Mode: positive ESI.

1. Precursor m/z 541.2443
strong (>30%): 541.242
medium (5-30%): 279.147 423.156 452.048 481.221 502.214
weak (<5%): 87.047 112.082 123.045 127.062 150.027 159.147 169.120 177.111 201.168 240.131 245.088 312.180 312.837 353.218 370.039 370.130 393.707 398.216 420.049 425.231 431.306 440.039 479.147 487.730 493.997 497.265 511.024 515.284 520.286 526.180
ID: Ion formula probably C28H38NaO9+. A better scan would help confirm this. It comes off at 4.3 min.

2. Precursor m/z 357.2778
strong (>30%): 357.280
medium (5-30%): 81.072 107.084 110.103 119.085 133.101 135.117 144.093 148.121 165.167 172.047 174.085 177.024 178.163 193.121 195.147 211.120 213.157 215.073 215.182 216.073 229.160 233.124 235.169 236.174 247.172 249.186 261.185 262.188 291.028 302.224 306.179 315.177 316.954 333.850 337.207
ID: Ion formula probably C24H37O2+. It comes off at 4.4 min.

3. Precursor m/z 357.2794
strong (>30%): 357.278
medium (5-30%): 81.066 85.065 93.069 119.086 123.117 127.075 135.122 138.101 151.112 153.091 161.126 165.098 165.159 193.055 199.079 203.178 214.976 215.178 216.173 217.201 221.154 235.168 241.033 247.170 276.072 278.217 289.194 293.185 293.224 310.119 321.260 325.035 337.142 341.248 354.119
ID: Ion formula probably C24H37O2+. It comes off at 4.4 min.

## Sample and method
Sample origin: Homo sapiens
Mass spectrometer: maXis
Study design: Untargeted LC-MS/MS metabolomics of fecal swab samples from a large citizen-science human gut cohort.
Clinical group: unhealthy (not otherwise specified)
Material: feces
Extract: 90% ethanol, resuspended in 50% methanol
Study: AmericanGut3K dataset
